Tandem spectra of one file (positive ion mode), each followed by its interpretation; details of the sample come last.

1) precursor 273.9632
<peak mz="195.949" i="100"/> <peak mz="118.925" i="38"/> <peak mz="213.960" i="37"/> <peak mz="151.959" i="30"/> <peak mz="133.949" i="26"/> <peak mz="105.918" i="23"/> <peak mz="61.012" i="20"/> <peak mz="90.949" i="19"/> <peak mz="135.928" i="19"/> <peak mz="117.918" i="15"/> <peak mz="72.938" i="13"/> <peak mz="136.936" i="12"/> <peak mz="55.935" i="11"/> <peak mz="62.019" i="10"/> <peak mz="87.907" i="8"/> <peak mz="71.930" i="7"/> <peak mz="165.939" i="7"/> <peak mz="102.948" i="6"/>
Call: Reads as inorganic or metal-containing ion. Elutes at 82 s.

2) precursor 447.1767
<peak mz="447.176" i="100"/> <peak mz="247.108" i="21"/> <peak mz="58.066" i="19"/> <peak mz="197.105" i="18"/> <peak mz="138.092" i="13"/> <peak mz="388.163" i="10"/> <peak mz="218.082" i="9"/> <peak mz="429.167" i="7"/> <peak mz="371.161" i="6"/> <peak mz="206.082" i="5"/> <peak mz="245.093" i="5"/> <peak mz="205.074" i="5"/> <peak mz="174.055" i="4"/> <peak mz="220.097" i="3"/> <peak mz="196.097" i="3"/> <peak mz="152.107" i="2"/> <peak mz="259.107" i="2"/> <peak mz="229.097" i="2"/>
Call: Best ion formula, uncertain: C22H27N2O8+. Another ion of the same compound would help confirm this. Elutes at 74 s.
Fragment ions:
  447.176 C22H27N2O8+ (precursor)
  429.167 C22H25N2O7+ (loss of H2O)
  388.163 C20H24N2O6+•
  371.161 C20H23N2O5+ (loss of C2H4O3)
  259.107 C14H15N2O3+
  247.108 C13H15N2O3+
  245.093 C13H13N2O3+
  229.097 C13H13N2O2+
  220.097 C12H14NO3+
  218.082 C12H12NO3+
  206.082 C11H12NO3+
  205.074 C11H11NO3+•
  197.105 C10H15NO3+•
  196.097 C10H14NO3+
  174.055 C10H8NO2+
  152.107 C9H14NO+
  138.092 C8H12NO+
  58.066 C3H8N+

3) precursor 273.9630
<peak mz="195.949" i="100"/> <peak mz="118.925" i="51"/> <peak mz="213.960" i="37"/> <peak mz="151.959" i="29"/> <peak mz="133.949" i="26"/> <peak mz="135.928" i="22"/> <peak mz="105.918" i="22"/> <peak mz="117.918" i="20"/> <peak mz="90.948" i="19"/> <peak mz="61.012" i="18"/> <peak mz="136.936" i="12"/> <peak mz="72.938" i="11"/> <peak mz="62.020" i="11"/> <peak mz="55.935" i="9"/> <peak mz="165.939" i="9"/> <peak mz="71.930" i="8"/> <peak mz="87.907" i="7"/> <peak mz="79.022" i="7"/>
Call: Reads as inorganic or metal-containing ion. Elutes at 77 s.

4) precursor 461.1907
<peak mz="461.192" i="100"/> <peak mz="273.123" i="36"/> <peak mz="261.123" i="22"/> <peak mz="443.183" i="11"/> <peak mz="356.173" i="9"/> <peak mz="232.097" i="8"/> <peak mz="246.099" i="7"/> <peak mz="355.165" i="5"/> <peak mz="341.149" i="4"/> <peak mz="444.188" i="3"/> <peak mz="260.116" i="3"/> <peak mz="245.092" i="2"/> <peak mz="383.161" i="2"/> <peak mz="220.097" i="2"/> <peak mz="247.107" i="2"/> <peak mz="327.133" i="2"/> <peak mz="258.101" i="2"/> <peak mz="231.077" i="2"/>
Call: Best ion formula, uncertain: C23H29N2O8+. This scan alone may not settle the call. Elutes at 84 s.
Fragment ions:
  461.192 C23H29N2O8+ (precursor)
  443.183 C23H27N2O7+ (loss of H2O)
  383.161 C21H23N2O5+ (loss of C2H6O3)
  356.173 C17H26NO7+
  341.149 C16H23NO7+•
  273.123 C15H17N2O3+
  261.123 C14H17N2O3+
  260.116 C11H18NO6+
  247.107 C13H15N2O3+
  246.099 C10H16NO6+
  245.092 C13H13N2O3+
  232.097 C13H14NO3+
  231.077 C12H11N2O3+
  220.097 C12H14NO3+

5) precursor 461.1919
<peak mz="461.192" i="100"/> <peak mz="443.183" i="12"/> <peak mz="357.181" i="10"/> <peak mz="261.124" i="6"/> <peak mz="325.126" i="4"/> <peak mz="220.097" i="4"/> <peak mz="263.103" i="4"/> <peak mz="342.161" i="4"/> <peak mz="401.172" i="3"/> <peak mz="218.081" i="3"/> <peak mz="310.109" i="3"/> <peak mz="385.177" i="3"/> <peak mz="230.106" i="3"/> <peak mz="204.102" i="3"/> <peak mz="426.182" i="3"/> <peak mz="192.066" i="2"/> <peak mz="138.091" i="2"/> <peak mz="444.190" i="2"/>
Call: Best ion formula, uncertain: C23H29N2O8+. Elutes at 81 s.
Fragment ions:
  461.192 C23H29N2O8+ (precursor)
  444.190 C23H28N2O7+•
  443.183 C23H27N2O7+ (loss of H2O)
  426.182 C23H26N2O6+•
  401.172 C21H25N2O6+ (loss of C2H4O2)
  385.177 C21H25N2O5+ (loss of C2H4O3)
  357.181 C20H25N2O4+
  342.161 C19H22N2O4+•
  310.109 C18H16NO4+
  263.103 C13H15N2O4+
  261.124 C14H17N2O3+
  230.106 C13H14N2O2+•
  220.097 C12H14NO3+
  218.081 C12H12NO3+
  204.102 C12H14NO2+
  192.066 C10H10NO3+
  138.091 C8H12NO+

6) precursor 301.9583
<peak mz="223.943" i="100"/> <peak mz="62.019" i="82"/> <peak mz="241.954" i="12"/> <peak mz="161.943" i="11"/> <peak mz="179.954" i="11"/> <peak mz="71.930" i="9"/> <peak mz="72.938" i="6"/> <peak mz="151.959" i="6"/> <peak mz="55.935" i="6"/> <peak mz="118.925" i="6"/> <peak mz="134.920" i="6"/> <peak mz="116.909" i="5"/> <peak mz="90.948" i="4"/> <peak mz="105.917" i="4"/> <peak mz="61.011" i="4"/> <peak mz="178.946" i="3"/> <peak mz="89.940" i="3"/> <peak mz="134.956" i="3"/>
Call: Reads as inorganic or metal-containing ion. Elutes at 83 s.

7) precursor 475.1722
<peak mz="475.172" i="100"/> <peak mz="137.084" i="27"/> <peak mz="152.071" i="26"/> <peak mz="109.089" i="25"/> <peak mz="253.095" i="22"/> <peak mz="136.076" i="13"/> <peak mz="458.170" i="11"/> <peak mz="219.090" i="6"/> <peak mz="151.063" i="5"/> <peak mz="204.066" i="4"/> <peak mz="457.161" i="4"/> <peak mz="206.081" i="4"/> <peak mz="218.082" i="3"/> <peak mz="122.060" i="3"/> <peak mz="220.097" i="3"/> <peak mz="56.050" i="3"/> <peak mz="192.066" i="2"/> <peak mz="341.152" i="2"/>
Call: Neutral losses: H2O to 457.161. Fragments with one fitting formula: 56.050 C3H6N+. Formula candidates: C23H27N2O9+, score 0.48. Elutes at 82 s.

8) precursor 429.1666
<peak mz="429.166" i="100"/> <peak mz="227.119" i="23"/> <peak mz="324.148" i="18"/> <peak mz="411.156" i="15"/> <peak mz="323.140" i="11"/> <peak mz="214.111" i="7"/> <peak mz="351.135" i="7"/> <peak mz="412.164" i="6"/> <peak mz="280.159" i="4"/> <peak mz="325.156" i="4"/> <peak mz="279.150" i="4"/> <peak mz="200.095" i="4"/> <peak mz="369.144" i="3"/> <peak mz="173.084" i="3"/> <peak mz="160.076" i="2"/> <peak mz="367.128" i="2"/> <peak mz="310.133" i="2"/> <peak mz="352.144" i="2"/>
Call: Best ion formula, uncertain: C22H25N2O7+. Elutes at 78 s.
Fragment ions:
  429.166 C22H25N2O7+ (precursor)
  412.164 C22H24N2O6+•
  411.156 C22H23N2O6+ (loss of H2O)
  369.144 C20H21N2O5+ (loss of C2H4O2)
  367.128 C20H19N2O5+ (loss of C2H6O2)
  351.135 C20H19N2O4+ (loss of C2H6O3)
  325.156 C19H21N2O3+
  323.140 C19H19N2O3+
  280.159 C18H20N2O+•
  279.150 C18H19N2O+
  227.119 C14H15N2O+
  214.111 C13H14N2O+•
  200.095 C12H12N2O+•
  173.084 C11H11NO+•
  160.076 C10H10NO+

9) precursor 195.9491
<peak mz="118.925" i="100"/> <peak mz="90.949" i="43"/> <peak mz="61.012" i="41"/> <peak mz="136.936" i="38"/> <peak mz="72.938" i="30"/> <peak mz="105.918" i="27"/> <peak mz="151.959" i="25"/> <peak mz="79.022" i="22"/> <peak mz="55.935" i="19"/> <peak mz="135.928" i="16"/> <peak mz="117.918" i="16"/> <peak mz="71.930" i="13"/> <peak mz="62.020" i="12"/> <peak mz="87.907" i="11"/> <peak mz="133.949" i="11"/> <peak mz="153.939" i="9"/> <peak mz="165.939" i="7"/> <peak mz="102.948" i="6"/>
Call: Reads as inorganic or metal-containing ion. Elutes at 77 s.

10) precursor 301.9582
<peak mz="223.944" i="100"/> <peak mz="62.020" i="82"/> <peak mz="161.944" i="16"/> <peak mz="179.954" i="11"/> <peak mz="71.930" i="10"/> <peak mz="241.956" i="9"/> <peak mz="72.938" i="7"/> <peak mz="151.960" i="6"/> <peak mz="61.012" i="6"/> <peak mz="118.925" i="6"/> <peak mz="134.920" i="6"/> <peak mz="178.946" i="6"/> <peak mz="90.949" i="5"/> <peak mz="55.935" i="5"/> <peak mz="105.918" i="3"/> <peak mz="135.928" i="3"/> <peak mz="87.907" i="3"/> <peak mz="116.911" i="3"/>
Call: Reads as inorganic or metal-containing ion. Elutes at 80 s.

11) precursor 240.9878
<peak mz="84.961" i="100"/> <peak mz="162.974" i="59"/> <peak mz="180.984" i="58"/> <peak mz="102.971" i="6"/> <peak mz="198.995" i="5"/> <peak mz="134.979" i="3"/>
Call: Reads as inorganic or metal-containing ion. Elutes at 81 s.

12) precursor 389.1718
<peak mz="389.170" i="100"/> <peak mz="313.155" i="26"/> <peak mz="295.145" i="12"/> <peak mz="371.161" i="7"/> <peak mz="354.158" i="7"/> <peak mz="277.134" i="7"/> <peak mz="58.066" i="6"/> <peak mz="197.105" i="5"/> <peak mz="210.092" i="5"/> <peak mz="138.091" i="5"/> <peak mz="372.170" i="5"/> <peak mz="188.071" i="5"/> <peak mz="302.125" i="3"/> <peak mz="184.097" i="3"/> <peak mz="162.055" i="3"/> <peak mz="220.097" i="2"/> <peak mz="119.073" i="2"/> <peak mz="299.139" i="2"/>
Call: Likely formula C20H24N2O6 ([M+H]+, ion C20H25N2O6+). Elutes at 80 s.
Fragment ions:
  389.170 C20H25N2O6+ (precursor)
  372.170 C20H24N2O5+•
  371.161 C20H23N2O5+ (loss of H2O)
  354.158 C20H22N2O4+•
  313.155 C18H21N2O3+ (loss of C2H4O3)
  299.139 C17H19N2O3+ (loss of C3H6O3)
  295.145 C18H19N2O2+ (loss of C2H6O4)
  277.134 C18H17N2O+
  220.097 C12H14NO3+
  210.092 C14H12NO+
  197.105 C10H15NO3+•
  188.071 C11H10NO2+
  184.097 C9H14NO3+
  162.055 C9H8NO2+
  138.091 C8H12NO+
  58.066 C3H8N+
Possible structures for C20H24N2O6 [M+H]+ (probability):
  COc1ccc2c3c1OC1C(=NOCC(=O)O)CCC4(O)C(C2)N(C)CCC314, p=39%
  COc1ccc2c3c1OC1=C(NOCC(=O)O)CCC4(O)C(C2)N(C)CCC134, p=4%
  none of these, p=57%

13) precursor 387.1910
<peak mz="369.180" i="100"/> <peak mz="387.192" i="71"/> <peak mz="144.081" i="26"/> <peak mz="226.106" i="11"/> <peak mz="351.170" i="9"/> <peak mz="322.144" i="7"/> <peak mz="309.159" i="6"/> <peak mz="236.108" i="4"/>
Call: Likely formula C21H26N2O5 ([M+H]+, ion C21H27N2O5+). Elutes at 85 s.
Fragment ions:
  387.192 C21H27N2O5+ (precursor)
  369.180 C21H25N2O4+ (loss of H2O)
  351.170 C21H23N2O3+ (loss of 2 H2O)
  322.144 C20H20NO3+ (loss of CH7NO2)
  309.159 C19H21N2O2+ (loss of C2H6O3)
  144.081 C10H10N+

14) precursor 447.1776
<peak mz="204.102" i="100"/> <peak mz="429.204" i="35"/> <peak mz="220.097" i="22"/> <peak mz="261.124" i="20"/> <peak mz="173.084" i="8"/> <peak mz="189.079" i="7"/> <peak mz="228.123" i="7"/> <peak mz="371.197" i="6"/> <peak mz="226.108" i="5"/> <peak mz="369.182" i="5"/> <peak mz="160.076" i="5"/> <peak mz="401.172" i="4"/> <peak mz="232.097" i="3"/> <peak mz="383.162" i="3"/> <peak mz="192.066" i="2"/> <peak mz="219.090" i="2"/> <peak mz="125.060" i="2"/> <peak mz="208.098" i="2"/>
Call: Best ion formula, uncertain: C22H27N2O8+. Another ion of the same compound would help confirm this. Elutes at 82 s.
Fragment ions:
  401.172 C21H25N2O6+ (loss of CH2O2)
  369.182 C21H25N2O4+ (loss of CH2O4)
  261.124 C14H17N2O3+
  228.123 C11H18NO4+
  226.108 C11H16NO4+
  220.097 C12H14NO3+
  204.102 C12H14NO2+
  160.076 C10H10NO+

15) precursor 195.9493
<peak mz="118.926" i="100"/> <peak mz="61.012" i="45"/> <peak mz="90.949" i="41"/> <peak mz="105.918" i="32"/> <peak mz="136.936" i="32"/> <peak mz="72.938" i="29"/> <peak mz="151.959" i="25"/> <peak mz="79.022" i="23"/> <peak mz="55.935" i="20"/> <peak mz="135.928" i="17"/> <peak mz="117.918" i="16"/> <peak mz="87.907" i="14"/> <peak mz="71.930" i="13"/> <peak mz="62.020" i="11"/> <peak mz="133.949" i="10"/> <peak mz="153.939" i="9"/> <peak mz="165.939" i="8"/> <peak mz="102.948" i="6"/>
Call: Reads as inorganic or metal-containing ion. Elutes at 80 s.

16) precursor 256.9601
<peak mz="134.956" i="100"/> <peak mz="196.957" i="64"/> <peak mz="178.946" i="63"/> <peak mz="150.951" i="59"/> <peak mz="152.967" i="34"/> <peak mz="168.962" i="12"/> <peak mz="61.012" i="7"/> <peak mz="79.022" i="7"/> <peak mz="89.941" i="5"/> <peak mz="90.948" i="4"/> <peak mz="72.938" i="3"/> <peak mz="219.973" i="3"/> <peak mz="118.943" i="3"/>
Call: Reads as inorganic or metal-containing ion. Elutes at 81 s.

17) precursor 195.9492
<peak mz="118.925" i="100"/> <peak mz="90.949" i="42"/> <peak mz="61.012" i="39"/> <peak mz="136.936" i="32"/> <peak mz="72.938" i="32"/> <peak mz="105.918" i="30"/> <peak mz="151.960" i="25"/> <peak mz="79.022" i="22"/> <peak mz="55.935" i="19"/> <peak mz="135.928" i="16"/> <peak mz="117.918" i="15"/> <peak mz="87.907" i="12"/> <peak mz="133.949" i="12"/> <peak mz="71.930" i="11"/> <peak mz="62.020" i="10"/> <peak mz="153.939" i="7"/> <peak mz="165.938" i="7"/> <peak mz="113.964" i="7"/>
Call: Reads as inorganic or metal-containing ion. Elutes at 82 s.

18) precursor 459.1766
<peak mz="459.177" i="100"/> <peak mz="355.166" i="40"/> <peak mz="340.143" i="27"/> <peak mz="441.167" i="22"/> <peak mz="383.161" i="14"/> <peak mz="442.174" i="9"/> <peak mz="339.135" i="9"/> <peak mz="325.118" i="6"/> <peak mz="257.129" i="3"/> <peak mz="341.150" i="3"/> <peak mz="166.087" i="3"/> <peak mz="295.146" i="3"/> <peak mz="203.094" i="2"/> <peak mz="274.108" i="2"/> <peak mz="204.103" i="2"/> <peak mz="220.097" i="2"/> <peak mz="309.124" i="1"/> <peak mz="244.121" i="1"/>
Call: Likely formula C23H26N2O8 ([M+H]+, ion C23H27N2O8+). Elutes at 76 s.
Fragment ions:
  459.177 C23H27N2O8+ (precursor)
  442.174 C23H26N2O7+•
  441.167 C23H25N2O7+ (loss of H2O)
  383.161 C21H23N2O5+ (loss of C2H4O3)
  355.166 C20H23N2O4+
  341.150 C19H21N2O4+
  339.135 C19H19N2O4+
  325.118 C18H17N2O4+
  295.146 C18H19N2O2+
  274.108 C15H16NO4+
  257.129 C15H17N2O2+
  220.097 C12H14NO3+
  204.103 C12H14NO2+
  166.087 C9H12NO2+

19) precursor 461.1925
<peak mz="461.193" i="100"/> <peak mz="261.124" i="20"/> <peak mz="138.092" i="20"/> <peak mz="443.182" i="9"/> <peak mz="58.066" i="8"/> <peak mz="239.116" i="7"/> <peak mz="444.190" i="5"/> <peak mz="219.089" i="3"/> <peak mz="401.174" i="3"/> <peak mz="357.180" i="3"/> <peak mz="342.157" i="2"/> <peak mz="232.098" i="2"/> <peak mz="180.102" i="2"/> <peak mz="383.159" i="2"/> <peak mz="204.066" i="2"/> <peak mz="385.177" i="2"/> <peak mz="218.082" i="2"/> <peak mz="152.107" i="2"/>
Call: Best ion formula, uncertain: C23H29N2O8+. This scan alone may not settle the call. Elutes at 76 s.
Fragment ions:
  461.193 C23H29N2O8+ (precursor)
  444.190 C23H28N2O7+•
  443.182 C23H27N2O7+ (loss of H2O)
  401.174 C21H25N2O6+ (loss of C2H4O2)
  385.177 C21H25N2O5+ (loss of C2H4O3)
  342.157 C16H24NO7+
  261.124 C14H17N2O3+
  239.116 C12H17NO4+•
  232.098 C13H14NO3+
  219.089 C12H13NO3+•
  218.082 C12H12NO3+
  204.066 C11H10NO3+
  180.102 C10H14NO2+
  152.107 C9H14NO+
  138.092 C8H12NO+
  58.066 C3H8N+

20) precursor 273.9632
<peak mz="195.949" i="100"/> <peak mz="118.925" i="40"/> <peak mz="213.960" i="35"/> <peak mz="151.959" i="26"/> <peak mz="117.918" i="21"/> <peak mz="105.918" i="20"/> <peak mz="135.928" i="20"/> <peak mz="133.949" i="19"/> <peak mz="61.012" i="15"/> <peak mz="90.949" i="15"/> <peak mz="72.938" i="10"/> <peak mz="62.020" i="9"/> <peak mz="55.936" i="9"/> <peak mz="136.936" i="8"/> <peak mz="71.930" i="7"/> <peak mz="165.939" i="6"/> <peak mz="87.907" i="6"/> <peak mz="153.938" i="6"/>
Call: Reads as inorganic or metal-containing ion. Elutes at 80 s.

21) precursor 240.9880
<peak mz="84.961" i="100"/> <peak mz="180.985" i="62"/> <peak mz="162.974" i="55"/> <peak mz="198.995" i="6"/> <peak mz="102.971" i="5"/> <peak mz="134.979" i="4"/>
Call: Reads as inorganic or metal-containing ion. Elutes at 83 s.

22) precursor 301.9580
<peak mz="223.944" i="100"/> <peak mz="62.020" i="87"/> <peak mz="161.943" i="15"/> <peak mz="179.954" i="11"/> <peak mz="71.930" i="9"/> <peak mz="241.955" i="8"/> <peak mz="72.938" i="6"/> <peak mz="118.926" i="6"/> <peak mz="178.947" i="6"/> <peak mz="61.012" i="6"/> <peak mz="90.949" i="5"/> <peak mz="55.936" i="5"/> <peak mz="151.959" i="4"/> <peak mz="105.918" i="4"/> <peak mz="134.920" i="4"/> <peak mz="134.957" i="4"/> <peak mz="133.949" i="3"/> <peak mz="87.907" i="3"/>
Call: Reads as inorganic or metal-containing ion. Elutes at 75 s.

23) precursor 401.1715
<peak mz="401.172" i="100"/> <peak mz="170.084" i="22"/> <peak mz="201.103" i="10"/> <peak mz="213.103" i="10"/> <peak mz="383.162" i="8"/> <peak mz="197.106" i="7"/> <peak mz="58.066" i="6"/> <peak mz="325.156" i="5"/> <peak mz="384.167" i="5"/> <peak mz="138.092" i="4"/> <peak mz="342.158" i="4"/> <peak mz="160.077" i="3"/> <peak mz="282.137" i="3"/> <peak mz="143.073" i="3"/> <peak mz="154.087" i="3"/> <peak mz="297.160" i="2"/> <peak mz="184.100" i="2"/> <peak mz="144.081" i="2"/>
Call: Best ion formula, uncertain: C21H25N2O6+. Elutes at 79 s.
Fragment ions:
  401.172 C21H25N2O6+ (precursor)
  384.167 C21H24N2O5+•
  383.162 C21H23N2O5+ (loss of H2O)
  342.158 C19H22N2O4+•
  325.156 C19H21N2O3+ (loss of C2H4O3)
  297.160 C18H21N2O2+
  282.137 C14H20NO5+
  213.103 C13H13N2O+
  201.103 C12H13N2O+
  197.106 C10H15NO3+•
  184.100 C12H12N2+•
  170.084 C11H10N2+•
  160.077 C10H10NO+
  154.087 C8H12NO2+
  144.081 C10H10N+
  143.073 C10H9N+•
  138.092 C8H12NO+
  58.066 C3H8N+

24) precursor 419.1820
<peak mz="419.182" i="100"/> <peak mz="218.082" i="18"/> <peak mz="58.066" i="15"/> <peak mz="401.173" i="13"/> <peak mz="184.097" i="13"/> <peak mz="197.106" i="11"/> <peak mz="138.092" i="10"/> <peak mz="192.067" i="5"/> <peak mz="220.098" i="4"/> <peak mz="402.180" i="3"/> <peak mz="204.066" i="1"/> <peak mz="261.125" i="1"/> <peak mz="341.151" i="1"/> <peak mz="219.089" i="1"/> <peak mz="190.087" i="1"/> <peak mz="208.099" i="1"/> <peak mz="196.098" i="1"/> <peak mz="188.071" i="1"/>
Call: Best ion formula, uncertain: C21H27N2O7+. Elutes at 82 s.
Fragment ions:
  419.182 C21H27N2O7+ (precursor)
  402.180 C21H26N2O6+•
  401.173 C21H25N2O6+ (loss of H2O)
  341.151 C19H21N2O4+ (loss of C2H6O3)
  261.125 C14H17N2O3+
  220.098 C12H14NO3+
  218.082 C12H12NO3+
  208.099 C11H14NO3+
  204.066 C11H10NO3+
  197.106 C10H15NO3+•
  196.098 C10H14NO3+
  192.067 C10H10NO3+
  190.087 C11H12NO2+
  188.071 C11H10NO2+
  184.097 C9H14NO3+
  138.092 C8H12NO+
  58.066 C3H8N+

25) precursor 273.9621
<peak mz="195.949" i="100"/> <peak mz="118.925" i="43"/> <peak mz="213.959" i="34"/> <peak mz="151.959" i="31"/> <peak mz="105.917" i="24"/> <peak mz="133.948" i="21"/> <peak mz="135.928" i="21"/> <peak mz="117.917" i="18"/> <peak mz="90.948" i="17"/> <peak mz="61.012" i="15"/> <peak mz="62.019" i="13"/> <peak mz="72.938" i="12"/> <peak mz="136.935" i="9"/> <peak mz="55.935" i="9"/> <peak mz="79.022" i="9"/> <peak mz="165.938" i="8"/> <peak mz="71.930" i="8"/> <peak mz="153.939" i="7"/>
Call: Reads as inorganic or metal-containing ion. Elutes at 85 s.

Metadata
Source: Tabernaemontana coffeoides
Acquired on: Q Exactive
Preparation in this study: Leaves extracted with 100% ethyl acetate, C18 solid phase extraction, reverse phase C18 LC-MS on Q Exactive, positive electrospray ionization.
Study design: A toy ecometabolomics dataset of leaf extracts from many tropical plant species, each species sampled once or twice. It was built for a workshop on synthesising plant metabolomics with biodiversity and ecology. There is no treatment contrast.
Material: leaves
Method: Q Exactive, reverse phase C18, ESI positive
Extract: ethyl acetate (100%)
Data set: sdiv ecometabolomics toydataset
Repository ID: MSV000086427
